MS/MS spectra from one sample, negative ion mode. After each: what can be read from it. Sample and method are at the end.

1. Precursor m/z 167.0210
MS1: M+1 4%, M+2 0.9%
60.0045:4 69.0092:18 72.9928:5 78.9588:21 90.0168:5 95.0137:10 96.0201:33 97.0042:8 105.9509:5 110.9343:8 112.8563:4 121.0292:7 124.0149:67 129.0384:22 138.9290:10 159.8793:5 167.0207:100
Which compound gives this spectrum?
Tentatively Uric acid, O=c1[nH]c(=O)c2[nH]c(O)nc2[nH]1 or a related isomer (C5H4N4O3, [M-H]-). Estimated probability 0.63. Retention time: 113 s. CE 35.
Possible structures for C5H4N4O3 [M-H]- (probability): Uric acid, O=c1[nH]c(=O)c2[nH]c(O)nc2[nH]1 0.42; 2,4-dihydro-1H-pyrazolo[4,3-d]pyrimidine-3,5,7-trione, O=c1[nH]c(=O)c2[nH][nH]c(=O)c2[nH]1 0.07; 7-hydroxy-3,9-dihydropurine-2,8-dione, O=c1ncc2c([nH]1)[nH]c(=O)n2O 0.06; other 0.45
Peak assignments: 69.0092: C2HN2O-; 72.9928: C2HO3-; 96.0201: C3H2N3O-; 97.0042: C3HN2O2-; 124.0149: C4H2N3O2-; 167.0207: precursor

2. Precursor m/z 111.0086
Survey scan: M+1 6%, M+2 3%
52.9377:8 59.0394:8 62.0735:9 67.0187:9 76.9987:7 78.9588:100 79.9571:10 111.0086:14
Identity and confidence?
Tentative composition C5H3O3-. This scan alone may not settle the call. Much of the strong signal is not assigned to this ion. Retention time: 114 s. CE 35.

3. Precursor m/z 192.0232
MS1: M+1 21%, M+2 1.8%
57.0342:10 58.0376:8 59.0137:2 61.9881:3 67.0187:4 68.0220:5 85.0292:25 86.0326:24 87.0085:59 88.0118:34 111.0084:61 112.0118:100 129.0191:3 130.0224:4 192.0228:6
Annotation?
Ion formula C6H7O7-; adduct and structure open. What was isolated is the M+1 isotope of that ion. Retention time: 112 s. CE 35.

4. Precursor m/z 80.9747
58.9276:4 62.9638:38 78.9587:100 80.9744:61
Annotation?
Ion formula H2O3P-; adduct and structure open. Possibly formed in the source. Retention time: 113 s. CE 35.

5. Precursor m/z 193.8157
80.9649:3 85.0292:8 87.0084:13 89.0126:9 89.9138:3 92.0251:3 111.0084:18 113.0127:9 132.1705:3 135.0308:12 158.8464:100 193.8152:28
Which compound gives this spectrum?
Reads as inorganic or metal-containing ion. This scan alone may not settle the call. Estimated probability 0.78. Retention time: 112 s. CE 35.

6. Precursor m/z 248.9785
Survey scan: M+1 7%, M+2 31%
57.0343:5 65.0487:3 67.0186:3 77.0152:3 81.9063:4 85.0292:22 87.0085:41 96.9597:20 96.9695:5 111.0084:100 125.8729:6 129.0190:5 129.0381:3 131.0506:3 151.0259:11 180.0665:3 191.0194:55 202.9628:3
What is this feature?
Formula: undetermined. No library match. Retention time: 114 s. CE 35.

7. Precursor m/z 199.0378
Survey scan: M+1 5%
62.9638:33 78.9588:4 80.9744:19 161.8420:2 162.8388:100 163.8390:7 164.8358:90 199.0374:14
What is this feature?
Likely formula C5H13O6P ([M-H]-, ion C5H12O6P-). Much of the strong signal is not assigned to this ion. Retention time: 112 s. CE 35.

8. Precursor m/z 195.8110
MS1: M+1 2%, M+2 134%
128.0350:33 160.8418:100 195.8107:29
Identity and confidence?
Reads as inorganic or metal-containing ion. Estimated probability 0.80. Retention time: 115 s. CE 35.

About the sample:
Species: Homo sapiens
MS platform: Thermo Fusion Tribrid Orbitrap
Clinical group: ulcerative colitis
Treatment: before FMT-AID
Material: colon biopsy
Sample: sample source: Biopsy; chromatography: Reversed phase; ACQUITY UPLC CSH C18 (100 x 1 mm, 1.7 um)
Title: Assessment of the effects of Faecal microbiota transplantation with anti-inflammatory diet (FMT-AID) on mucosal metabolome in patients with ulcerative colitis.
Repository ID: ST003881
